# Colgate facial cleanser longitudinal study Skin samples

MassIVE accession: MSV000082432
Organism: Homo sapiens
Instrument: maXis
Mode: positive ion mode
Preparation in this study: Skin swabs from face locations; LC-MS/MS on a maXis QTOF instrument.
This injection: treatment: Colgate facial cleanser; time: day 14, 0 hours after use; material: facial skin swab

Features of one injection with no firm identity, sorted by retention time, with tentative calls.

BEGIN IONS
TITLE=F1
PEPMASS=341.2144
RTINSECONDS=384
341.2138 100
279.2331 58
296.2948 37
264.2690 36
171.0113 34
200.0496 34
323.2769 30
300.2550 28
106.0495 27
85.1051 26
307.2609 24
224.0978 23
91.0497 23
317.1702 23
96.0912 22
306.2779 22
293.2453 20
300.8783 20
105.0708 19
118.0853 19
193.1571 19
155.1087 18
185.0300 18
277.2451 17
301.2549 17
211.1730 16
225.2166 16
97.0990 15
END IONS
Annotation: By mass alone: 118.0853 C5H12NO2+, 106.0495 C3H8NO3+, 105.0708 C8H9+. Formula: undetermined. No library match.

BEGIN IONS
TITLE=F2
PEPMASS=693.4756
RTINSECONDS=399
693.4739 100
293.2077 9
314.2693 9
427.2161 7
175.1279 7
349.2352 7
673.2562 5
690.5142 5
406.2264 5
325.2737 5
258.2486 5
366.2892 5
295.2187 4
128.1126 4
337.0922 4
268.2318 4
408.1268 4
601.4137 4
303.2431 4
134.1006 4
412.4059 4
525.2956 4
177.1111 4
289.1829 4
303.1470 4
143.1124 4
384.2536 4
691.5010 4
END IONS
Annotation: Best ion formula, uncertain: C34H70NaO12+. Another ion of the same compound would help confirm this.

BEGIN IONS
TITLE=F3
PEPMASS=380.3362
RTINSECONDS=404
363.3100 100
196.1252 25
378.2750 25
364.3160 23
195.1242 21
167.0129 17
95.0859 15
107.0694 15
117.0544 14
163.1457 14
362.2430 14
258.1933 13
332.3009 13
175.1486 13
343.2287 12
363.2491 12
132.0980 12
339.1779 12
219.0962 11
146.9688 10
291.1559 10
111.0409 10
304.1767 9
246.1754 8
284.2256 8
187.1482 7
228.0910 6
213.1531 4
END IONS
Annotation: Best ion formula, uncertain: C20H46NO5+. This scan alone may not settle the call.

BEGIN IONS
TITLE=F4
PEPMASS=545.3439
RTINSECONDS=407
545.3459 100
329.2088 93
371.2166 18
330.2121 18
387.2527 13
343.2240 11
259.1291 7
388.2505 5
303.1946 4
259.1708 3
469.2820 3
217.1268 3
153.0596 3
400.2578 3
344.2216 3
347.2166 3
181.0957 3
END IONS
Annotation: Tentative formulas, best first: C28H53N2O4S2+ 0.09. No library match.

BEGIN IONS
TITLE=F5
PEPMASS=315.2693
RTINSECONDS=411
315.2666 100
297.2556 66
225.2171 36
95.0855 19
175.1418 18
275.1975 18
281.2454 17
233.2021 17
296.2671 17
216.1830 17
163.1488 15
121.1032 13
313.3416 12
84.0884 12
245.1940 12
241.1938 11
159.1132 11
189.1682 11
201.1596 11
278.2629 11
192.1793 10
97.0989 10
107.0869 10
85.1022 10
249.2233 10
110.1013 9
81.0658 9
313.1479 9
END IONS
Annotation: Best ion formula, uncertain: C22H35O+.

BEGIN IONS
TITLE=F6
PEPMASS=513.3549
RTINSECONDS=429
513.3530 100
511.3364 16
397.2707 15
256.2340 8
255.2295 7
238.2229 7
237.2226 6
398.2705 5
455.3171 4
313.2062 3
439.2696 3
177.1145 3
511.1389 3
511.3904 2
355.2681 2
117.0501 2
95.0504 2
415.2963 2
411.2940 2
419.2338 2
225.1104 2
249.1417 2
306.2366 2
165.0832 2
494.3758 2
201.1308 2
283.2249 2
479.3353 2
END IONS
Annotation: Best ion formula, uncertain: C30H50NaO5+. This scan alone may not settle the call.

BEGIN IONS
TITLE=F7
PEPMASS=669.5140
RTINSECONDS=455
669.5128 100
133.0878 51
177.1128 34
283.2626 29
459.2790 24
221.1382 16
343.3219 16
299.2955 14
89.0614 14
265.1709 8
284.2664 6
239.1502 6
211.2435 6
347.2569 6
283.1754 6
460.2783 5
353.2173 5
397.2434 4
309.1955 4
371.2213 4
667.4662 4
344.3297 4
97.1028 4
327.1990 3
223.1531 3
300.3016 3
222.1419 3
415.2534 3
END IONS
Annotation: The ion is C35H73O11+.
Assigned peaks: 177.1128 C8H17O4+; 211.2435 C15H31+; 221.1382 C10H21O5+; 223.1531 C10H23O5+; 239.1502 C10H23O6+; 283.1754 C12H27O7+; 283.2626 C18H35O2+; 299.2955 C19H39O2+; 343.3219 C21H43O3+; 347.2569 C22H35O3+; 353.2173 C16H33O8+; 397.2434 C18H37O9+; 415.2534 C18H39O10+; 459.2790 C20H43O11+; 669.5128 precursor

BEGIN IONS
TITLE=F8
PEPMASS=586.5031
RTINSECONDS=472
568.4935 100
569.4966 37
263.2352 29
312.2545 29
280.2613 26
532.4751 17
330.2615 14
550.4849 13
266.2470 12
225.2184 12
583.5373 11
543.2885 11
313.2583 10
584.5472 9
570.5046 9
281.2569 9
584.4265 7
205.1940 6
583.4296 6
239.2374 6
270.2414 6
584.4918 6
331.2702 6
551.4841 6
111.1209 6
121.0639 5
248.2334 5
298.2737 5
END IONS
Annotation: Best ion formula, uncertain: C34H68NO6+. This scan alone may not settle the call.
Assigned peaks: 121.0639 C8H9O+; 205.1940 C15H25+; 239.2374 C16H31O+; 263.2352 C18H31O+; 266.2470 C17H32NO+; 270.2414 C16H32NO2+; 298.2737 C18H36NO2+; 312.2545 C18H34NO3+; 532.4751 C34H62NO3+ loss of 3 H2O; 550.4849 C34H64NO4+ loss of 2 H2O; 568.4935 C34H66NO5+ loss of H2O

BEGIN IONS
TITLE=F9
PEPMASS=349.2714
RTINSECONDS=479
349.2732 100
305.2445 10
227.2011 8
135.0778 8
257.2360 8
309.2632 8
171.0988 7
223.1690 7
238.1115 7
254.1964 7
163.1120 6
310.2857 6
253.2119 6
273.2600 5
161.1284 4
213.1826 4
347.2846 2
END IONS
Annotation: Best ion formula, uncertain: C22H37O3+. This scan alone may not settle the call.

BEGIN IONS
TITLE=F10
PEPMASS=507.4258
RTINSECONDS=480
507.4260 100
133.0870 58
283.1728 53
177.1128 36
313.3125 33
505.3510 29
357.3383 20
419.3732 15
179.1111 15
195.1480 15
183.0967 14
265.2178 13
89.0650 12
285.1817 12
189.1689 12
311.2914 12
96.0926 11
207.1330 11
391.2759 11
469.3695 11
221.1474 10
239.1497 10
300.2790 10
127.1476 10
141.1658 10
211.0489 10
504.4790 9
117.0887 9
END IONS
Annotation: Best ion formula, uncertain: C28H59O7+.

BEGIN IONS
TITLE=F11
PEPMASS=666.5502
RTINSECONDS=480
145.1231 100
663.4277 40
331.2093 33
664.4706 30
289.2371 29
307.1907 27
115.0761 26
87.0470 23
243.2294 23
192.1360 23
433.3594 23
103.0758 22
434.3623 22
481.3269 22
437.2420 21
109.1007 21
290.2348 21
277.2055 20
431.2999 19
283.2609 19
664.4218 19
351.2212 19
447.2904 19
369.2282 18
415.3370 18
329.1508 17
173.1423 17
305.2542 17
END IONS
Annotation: Best ion formula, uncertain: C36H76NO9+. This scan alone may not settle the call.

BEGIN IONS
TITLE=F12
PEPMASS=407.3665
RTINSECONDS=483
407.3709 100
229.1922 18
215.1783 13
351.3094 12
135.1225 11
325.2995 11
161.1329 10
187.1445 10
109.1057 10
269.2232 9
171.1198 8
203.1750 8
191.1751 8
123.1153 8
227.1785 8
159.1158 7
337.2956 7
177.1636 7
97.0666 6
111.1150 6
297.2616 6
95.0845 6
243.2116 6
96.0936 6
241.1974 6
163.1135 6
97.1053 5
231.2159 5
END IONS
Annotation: Best ion formula, uncertain: C30H47+. This scan alone may not settle the call.

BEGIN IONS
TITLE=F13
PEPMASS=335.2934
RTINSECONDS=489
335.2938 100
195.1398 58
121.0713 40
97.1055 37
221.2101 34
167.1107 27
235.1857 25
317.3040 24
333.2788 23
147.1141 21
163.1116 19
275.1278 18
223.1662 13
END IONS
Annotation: Best ion formula, uncertain: C22H39O2+. This scan alone may not settle the call.

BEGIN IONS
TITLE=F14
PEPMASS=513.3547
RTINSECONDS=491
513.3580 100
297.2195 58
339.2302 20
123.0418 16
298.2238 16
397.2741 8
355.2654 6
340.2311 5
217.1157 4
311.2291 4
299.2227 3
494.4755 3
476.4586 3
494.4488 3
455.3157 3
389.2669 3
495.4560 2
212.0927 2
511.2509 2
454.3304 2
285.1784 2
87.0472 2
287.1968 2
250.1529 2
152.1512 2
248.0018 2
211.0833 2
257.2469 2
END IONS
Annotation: Best ion formula, uncertain: C32H49O5+. This scan alone may not settle the call.
Assigned peaks: 297.2195 C21H29O+; 339.2302 C23H31O2+ loss of C9H18O3; 355.2654 C24H35O2+ loss of C8H14O3; 389.2669 C24H37O4+ loss of C8H12O; 397.2741 C26H37O3+ loss of C6H12O2; 455.3157 C29H43O4+ loss of C3H6O; 513.3580 precursor

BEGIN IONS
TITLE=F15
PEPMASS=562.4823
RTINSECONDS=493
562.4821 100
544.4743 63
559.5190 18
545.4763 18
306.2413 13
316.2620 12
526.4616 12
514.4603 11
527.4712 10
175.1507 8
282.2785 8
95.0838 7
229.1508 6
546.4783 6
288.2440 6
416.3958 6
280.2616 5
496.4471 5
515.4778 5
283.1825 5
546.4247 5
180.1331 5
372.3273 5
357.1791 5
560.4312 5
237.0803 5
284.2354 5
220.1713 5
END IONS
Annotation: Best ion formula, uncertain: C35H64NO4+.
Assigned peaks: 220.1713 C14H22NO+; 282.2785 C18H36NO+; 306.2413 C19H32NO2+; 372.3273 C25H42NO+ loss of C10H22O3; 514.4603 C34H60NO2+ loss of CH4O2; 526.4616 C35H60NO2+ loss of 2 H2O; 544.4743 C35H62NO3+ loss of H2O; 562.4821 precursor

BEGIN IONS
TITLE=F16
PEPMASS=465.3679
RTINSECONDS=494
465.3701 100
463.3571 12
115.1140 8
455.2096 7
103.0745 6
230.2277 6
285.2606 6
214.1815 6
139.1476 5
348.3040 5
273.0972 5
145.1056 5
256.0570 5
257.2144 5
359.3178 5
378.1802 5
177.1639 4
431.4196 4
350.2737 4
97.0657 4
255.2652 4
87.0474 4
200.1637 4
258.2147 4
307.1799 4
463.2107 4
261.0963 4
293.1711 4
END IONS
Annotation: Best ion formula, uncertain: C30H50NaO2+. Another ion of the same compound would help confirm this.

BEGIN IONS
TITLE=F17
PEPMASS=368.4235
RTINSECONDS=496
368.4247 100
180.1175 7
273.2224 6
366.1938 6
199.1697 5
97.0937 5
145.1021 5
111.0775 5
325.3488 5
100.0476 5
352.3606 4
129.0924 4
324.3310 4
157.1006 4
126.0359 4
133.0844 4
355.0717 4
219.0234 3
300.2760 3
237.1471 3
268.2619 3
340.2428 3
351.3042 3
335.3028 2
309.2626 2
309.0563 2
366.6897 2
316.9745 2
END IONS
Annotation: Best ion formula, uncertain: C25H54N+. This scan alone may not settle the call.

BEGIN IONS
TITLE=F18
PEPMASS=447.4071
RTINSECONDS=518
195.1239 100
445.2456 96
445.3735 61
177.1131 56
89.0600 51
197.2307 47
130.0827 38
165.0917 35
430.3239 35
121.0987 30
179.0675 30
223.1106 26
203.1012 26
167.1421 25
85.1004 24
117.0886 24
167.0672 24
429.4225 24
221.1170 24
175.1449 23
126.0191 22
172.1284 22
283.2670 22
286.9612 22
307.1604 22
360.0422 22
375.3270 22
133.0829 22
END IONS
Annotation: By mass alone: 126.0191 C5H4NO3+, 89.0600 C4H9O2+, 85.1004 C6H13+. Possible markers: 89.0600 (polyethylene glycol unit). Formula: undetermined. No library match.

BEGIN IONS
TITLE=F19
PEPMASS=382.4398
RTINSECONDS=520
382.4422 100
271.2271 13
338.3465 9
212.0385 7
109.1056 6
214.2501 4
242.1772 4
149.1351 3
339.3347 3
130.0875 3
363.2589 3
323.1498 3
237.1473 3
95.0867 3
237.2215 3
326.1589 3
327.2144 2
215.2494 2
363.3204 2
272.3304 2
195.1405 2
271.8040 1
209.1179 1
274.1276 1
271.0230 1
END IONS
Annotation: Best ion formula, uncertain: C26H56N+. This scan alone may not settle the call.
